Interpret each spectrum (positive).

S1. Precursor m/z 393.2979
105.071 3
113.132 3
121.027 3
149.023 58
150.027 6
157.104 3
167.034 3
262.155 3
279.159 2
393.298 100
C22H42NaO4+; most likely C22H42O4 as [M+Na]+. No structure assigned. tR 595 s.

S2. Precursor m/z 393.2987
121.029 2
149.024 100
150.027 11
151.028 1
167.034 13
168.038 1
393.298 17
Ion formula C22H42NaO4+; adduct and structure open. Another ion of the same compound would help confirm this. tR 600 s.

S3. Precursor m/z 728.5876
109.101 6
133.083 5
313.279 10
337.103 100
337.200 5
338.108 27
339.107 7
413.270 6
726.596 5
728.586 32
C38H82NO11+; most likely C38H78O11 as [M+NH4]+. No structure assigned. tR 602 s.

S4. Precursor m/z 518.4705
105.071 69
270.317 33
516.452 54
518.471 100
Ion formula probably C32H65KNO+. Another ion of the same compound would help confirm this. tR 611 s.

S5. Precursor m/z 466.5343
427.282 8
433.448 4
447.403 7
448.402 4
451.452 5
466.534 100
Ion formula probably C32H68N+. tR 619 s.

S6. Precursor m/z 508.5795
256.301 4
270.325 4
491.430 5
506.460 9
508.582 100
Ion formula C35H74N+; adduct and structure open. This scan alone may not settle the call. tR 620 s.

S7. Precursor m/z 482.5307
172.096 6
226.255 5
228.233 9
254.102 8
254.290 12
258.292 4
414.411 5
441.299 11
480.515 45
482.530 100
Ion formula probably C32H68NO+. This scan alone may not settle the call. tR 626 s.

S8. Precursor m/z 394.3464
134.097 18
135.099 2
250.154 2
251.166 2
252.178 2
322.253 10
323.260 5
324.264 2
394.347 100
[M+H]+ of C28H43N; best candidate, uncertain: DODPA, CC(C)(C)CC(C)(C)c1ccc(Nc2ccc(C(C)(C)CC(C)(C)C)cc2)cc1. Class: Benzene and substituted derivatives. tR 658 s.
Peak formulas, by exact mass: 134.097 C9H12N+ | 322.253 C23H32N+ loss of C5H12 | 323.260 C23H33N+• | 394.347 C28H44N+ (precursor)
Candidates for C28H43N [M+H]+, with the chance of each: DODPA, CC(C)(C)CC(C)(C)c1ccc(Nc2ccc(C(C)(C)CC(C)(C)C)cc2)cc1 0.70 | CCCCCC(C)(C)c1ccc(Nc2ccc(C(C)(C)CCCCC)cc2)cc1 0.12 | CCC(C)(C)C(C)(C)c1ccc(Nc2ccc(C(C)(C)C(C)(C)CC)cc2)cc1 0.04 | none of these 0.14

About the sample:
Organism: Cyanobacteria
Acquired on: maXis
Title: Cyanobacteria Plate 32 33 34
MassIVE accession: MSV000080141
